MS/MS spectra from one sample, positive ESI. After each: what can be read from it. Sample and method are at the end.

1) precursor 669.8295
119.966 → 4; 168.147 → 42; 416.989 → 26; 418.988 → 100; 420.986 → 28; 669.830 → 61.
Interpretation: Likely inorganic or metal-containing ion. tR 4.0 min.

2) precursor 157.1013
79.055 → 4 C6H7+ (loss of C6H6); 79.985 → 2; 91.055 → 5 C7H7+ (loss of C5H6); 92.949 → 6; 115.054 → 8 C9H7+ (loss of C3H6); 115.965 → 56; 116.063 → 3; 117.070 → 3 C9H9+ (loss of C3H4); 126.956 → 3; 128.062 → 11 C10H8+•; 129.070 → 41 C10H9+ (loss of C2H4); 133.975 → 5; 141.071 → 7 C11H9+ (loss of CH4); 142.078 → 41 C11H10+•; 155.086 → 2; 157.101 → 100 C12H13+ precursor.
Interpretation: The ion is C12H13+. tR 6.8 min.

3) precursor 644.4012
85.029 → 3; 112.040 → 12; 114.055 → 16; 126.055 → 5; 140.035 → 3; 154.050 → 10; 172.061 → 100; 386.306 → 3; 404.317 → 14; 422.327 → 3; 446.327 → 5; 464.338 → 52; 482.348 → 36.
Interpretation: Neutral losses: C6H10O5 to 482.348, C6H12O6 to 464.338. Formula: undetermined. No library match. tR 5.3 min.

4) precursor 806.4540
85.029 → 3; 112.040 → 9 C5H6NO2+; 114.055 → 14 C5H8NO2+; 126.055 → 5 C6H8NO2+; 154.050 → 9 C7H8NO3+; 158.045 → 2; 172.061 → 100 C7H10NO4+; 386.305 → 3; 404.317 → 14 C25H42NO3+; 422.330 → 2; 446.328 → 5 C27H44NO4+; 464.338 → 50 C27H46NO5+; 482.348 → 53 C27H48NO6+.
Interpretation: Ion formula probably C39H68NO16+. tR 5.3 min.

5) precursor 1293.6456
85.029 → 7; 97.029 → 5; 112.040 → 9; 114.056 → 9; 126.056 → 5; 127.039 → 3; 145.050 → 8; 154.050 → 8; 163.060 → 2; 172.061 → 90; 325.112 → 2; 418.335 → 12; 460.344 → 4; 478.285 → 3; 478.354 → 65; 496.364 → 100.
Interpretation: Formula: undetermined. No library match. tR 5.4 min.

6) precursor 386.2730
81.071 → 3; 84.081 → 5 C5H10N+; 95.086 → 4; 101.006 → 7 C4H5OS+; 124.112 → 3; 138.128 → 3; 250.253 → 67 C17H32N+; 268.264 → 100 C17H34NO+; 286.274 → 4 C17H36NO2+ (loss of C4H4OS); 386.273 → 22 C21H40NO3S+ precursor.
Interpretation: Ion formula probably C21H40NO3S+. tR 4.2 min.

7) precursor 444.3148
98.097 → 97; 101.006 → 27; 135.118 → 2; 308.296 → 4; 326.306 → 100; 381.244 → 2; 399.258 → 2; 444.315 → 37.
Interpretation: Formula candidates: C24H46NO4S+, score 0.72. Top candidate: [M+H]+ of C24H45NO4S. If C24H46NO4S+: fragments: 326.306 C20H40NO2+, 308.296 C20H38NO+, 101.006 C4H5OS+, 98.097 C6H12N+. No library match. tR 4.3 min.

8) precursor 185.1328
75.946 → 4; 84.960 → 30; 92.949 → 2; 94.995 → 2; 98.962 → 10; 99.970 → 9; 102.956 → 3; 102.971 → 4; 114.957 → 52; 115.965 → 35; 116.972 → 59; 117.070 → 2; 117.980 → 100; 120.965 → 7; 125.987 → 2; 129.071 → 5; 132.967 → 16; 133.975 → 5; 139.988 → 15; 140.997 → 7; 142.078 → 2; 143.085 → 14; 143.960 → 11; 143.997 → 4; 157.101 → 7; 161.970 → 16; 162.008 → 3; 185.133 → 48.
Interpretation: Ion formula probably C14H17+. This spectrum alone may not be enough to confirm it. Much of the strong signal is not assigned to this ion. tR 6.8 min.

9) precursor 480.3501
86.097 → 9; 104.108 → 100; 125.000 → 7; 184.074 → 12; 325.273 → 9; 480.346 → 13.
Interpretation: Formula: undetermined. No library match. tR 5.6 min.

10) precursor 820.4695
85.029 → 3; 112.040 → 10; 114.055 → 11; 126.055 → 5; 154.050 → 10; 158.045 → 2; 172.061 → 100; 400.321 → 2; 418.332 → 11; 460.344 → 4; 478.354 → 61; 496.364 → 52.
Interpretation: Neutral losses: C12H20O10 to 496.364. Formula: undetermined. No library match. tR 5.4 min.

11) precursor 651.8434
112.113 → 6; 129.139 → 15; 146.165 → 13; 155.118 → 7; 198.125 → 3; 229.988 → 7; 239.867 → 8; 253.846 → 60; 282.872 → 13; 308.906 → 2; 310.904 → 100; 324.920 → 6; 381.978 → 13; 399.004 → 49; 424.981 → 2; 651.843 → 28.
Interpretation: Likely inorganic or metal-containing ion. tR 4.0 min.

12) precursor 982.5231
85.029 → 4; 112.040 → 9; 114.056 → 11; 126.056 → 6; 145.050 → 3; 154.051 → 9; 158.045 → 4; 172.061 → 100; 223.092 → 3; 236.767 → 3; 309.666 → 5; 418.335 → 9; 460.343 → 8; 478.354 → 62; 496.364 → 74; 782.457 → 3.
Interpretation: Formula: undetermined. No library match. tR 5.6 min.

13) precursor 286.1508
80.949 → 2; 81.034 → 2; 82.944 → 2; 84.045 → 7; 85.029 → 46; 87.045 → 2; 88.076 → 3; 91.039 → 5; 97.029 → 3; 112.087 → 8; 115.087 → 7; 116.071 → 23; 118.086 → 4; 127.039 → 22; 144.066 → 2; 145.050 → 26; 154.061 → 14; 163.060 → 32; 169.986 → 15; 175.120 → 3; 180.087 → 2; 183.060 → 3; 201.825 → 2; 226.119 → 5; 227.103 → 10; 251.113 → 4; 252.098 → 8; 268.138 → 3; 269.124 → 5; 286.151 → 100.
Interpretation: Neutral losses: NH3 to 269.124. Formula: undetermined. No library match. tR 0.6 min.

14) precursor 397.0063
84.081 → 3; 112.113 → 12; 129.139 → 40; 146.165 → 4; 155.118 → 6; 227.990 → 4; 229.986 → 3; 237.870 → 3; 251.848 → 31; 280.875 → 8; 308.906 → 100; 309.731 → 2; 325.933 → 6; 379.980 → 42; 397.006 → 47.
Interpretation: Neutral losses: NH3 to 379.980. Formula: undetermined. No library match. tR 2.4 min.

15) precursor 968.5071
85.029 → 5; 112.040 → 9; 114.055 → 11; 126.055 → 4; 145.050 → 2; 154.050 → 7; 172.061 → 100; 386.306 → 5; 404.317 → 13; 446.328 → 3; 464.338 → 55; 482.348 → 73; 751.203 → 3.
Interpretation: Formula: undetermined. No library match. tR 5.4 min.

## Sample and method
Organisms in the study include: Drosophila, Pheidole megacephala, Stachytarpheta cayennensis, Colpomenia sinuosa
MS platform: Q Exactive
Preparation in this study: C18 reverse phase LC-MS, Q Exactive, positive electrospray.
Run details: latitude and longitude as deposited: 21.64 N, 158.07 W; extract: methanol-water (4:1); material: insect; method: C18 reverse phase, positive mode, Q Exactive
Dataset: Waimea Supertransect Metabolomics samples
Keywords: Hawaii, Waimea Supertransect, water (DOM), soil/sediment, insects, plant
